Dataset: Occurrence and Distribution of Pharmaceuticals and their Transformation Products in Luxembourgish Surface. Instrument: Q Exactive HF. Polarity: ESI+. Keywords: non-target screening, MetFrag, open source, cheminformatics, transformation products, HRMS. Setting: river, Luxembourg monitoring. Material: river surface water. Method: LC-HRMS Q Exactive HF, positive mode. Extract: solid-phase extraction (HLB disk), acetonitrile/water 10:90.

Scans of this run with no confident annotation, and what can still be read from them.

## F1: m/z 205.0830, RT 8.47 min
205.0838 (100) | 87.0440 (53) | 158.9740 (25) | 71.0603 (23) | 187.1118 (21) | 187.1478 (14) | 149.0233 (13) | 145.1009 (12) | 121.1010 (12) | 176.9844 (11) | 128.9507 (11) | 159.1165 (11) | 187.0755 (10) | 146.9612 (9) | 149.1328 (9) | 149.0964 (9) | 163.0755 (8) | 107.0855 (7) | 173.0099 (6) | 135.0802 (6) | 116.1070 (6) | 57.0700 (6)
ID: Composition C10H14NaO3+; not identified further. This ion alone may not settle the call.

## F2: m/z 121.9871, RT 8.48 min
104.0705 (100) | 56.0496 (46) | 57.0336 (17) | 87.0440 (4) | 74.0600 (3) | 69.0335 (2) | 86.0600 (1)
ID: Formula: undetermined. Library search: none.

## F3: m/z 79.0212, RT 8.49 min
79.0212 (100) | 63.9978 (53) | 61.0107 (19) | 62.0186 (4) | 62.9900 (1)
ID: C2H6OS, seen as [M+H]+; assigned to Dimethyl sulfoxide, C[S+](C)[O-]. Estimated probability 0.90.
Peaks: m/z 61.0107 C2H5S+ (loss of H2O) | m/z 79.0212 C2H7OS+ precursor
Structure candidates for C2H6OS [M+H]+, most likely first: 90% Dimethyl sulfoxide, C[S+](C)[O-] | 10% not listed

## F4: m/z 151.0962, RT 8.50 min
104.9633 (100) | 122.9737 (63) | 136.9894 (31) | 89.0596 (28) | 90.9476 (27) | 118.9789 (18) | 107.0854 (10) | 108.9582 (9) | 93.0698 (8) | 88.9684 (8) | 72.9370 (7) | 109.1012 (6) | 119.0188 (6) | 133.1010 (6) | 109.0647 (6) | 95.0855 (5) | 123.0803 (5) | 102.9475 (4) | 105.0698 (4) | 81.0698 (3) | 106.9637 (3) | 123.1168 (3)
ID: Ion C6H15O4+, likely [M+H]+ of C6H14O4; structure open. Much of the strong signal is not assigned to this ion.

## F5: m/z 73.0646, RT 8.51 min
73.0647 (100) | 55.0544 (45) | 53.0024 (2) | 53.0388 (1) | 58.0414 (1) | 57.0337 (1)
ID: Ion C4H9O+, likely [M+H]+ of C4H8O; structure open. Likely class: Organooxygen compounds. Estimated probability 0.95.
Peaks: m/z 55.0544 C4H7+ (loss of H2O) | m/z 73.0647 C4H9O+ precursor
Structure candidates for C4H8O [M+H]+, most likely first: 47% Butanone, CCC(C)=O | 11% 2-methylpropanal, CC(C)C=O | 42% not listed

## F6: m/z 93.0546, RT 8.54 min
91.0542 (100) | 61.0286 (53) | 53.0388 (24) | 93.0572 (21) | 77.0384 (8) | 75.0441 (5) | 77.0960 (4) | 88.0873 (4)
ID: Ion C3H9O3+, likely [M+H]+ of C3H8O3; structure open.

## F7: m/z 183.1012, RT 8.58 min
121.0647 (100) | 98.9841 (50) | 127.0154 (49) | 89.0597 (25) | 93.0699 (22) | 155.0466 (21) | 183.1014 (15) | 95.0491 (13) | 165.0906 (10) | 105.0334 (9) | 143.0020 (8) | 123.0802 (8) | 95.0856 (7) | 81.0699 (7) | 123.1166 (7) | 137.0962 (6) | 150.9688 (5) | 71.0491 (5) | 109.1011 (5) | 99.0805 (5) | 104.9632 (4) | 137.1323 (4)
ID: Ion C10H15O3+, likely [M+H]+ of C10H14O3; structure open. Estimated probability 0.84.
Peaks: m/z 71.0491 C4H7O+ | m/z 81.0699 C6H9+ | m/z 89.0597 C4H9O2+ (loss of C6H6O) | m/z 93.0699 C7H9+ (loss of C3H6O3) | m/z 95.0491 C6H7O+ (loss of C4H8O2) | m/z 95.0856 C7H11+ (loss of C3H4O3) | m/z 99.0805 C6H11O+ (loss of C4H4O2) | m/z 105.0334 C7H5O+ (loss of C3H10O2) | m/z 109.1011 C8H13+ (loss of C2H2O3) | m/z 121.0647 C8H9O+ (loss of C2H6O2) | m/z 123.0802 C8H11O+ (loss of C2H4O2) | m/z 137.0962 C9H13O+ (loss of CH2O2) | m/z 165.0906 C10H13O2+ (loss of H2O) | m/z 183.1014 C10H15O3+ precursor
Structure candidates for C10H14O3 [M+H]+, most likely first: 22% 2-(2-phenoxyethoxy)ethanol, OCCOCCOc1ccccc1 | 78% not listed

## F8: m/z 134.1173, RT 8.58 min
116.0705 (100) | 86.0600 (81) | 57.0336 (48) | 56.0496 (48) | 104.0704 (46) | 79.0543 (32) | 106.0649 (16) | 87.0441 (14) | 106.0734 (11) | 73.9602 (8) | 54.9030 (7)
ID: Composition C6H16NO2+; not identified further. Estimated probability 0.98.
Peaks: m/z 56.0496 C3H6N+ (loss of C3H10O2) | m/z 57.0336 C3H5O+ (loss of C3H11NO) | m/z 86.0600 C4H8NO+ (loss of C2H8O) | m/z 104.0704 C4H10NO2+ (loss of C2H6)
Structure candidates for C6H16NO2 [M]+, most likely first: 13% bis(2-hydroxyethyl)-dimethylazanium, C[N+](C)(CCO)CCO | 87% not listed

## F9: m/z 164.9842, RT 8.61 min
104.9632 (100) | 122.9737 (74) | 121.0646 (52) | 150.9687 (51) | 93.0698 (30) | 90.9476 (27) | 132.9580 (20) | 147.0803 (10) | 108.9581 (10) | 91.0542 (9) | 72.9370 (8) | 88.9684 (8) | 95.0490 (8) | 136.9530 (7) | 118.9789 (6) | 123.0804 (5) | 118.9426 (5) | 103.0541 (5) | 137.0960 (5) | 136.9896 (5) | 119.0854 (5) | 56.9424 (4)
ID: Likely iron adduct ion: FeC3H9O4+. Estimated probability 0.97.

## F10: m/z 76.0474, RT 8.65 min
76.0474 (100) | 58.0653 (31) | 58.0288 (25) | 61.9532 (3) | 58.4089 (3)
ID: Ion formula probably C3H7O2+. What was isolated is the M+1 isotope of that ion.

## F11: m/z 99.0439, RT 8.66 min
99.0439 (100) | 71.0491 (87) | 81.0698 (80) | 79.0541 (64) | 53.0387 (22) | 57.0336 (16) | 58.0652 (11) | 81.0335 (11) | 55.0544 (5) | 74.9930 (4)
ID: Composition C5H7O2+; not identified further.

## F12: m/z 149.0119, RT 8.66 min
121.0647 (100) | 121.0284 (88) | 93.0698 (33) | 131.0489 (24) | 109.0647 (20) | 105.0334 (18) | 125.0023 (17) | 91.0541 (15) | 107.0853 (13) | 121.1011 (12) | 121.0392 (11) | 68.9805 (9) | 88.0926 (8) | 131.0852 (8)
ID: Formula: undetermined. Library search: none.

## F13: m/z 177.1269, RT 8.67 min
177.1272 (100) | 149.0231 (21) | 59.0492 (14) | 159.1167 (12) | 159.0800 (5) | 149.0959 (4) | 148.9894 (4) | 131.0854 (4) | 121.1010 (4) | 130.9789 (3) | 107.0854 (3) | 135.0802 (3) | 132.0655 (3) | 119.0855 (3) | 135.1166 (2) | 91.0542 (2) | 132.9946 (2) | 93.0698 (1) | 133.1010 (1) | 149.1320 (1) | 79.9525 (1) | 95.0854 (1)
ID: Composition C12H17O+; not identified further. Estimated probability 1.00.
Peaks: m/z 59.0492 C3H7O+ | m/z 91.0542 C7H7+ (loss of C5H10O) | m/z 93.0698 C7H9+ (loss of C5H8O) | m/z 95.0854 C7H11+ (loss of C5H6O) | m/z 107.0854 C8H11+ (loss of C4H6O) | m/z 119.0855 C9H11+ (loss of C3H6O) | m/z 121.1010 C9H13+ (loss of C3H4O) | m/z 131.0854 C10H11+ (loss of C2H6O) | m/z 133.1010 C10H13+ (loss of C2H4O) | m/z 135.0802 C9H11O+ (loss of C3H6) | m/z 135.1166 C10H15+ (loss of C2H2O) | m/z 149.0959 C10H13O+ (loss of C2H4) | m/z 149.1320 C11H17+ (loss of CO) | m/z 159.1167 C12H15+ (loss of H2O) | m/z 177.1272 C12H17O+ precursor

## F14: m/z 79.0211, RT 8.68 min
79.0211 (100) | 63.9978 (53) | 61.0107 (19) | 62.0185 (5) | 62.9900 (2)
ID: C2H6OS, seen as [M+H]+; assigned to Dimethyl sulfoxide, C[S+](C)[O-]. Estimated probability 0.90.
Peaks: m/z 61.0107 C2H5S+ (loss of H2O) | m/z 79.0211 C2H7OS+ precursor
Structure candidates for C2H6OS [M+H]+, most likely first: 90% Dimethyl sulfoxide, C[S+](C)[O-] | 10% not listed

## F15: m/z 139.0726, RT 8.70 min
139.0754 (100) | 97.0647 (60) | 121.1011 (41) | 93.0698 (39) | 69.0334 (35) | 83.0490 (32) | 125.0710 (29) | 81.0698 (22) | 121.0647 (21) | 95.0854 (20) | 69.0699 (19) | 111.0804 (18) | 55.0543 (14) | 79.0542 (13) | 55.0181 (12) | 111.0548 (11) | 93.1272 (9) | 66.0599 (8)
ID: Ion C8H11O2+, likely [M+H]+ of C8H10O2; structure open. Estimated probability 0.83.
Peaks: m/z 55.0181 C3H3O+ (loss of C5H8O) | m/z 55.0543 C4H7+ (loss of C4H4O2) | m/z 69.0334 C4H5O+ (loss of C4H6O) | m/z 69.0699 C5H9+ (loss of C3H2O2) | m/z 79.0542 C6H7+ (loss of C2H4O2) | m/z 81.0698 C6H9+ (loss of C2H2O2) | m/z 83.0490 C5H7O+ (loss of C3H4O) | m/z 93.0698 C7H9+ (loss of CH2O2) | m/z 95.0854 C7H11+ (loss of CO2) | m/z 97.0647 C6H9O+ (loss of C2H2O) | m/z 111.0804 C7H11O+ (loss of CO) | m/z 121.0647 C8H9O+ (loss of H2O) | m/z 139.0754 C8H11O2+ precursor
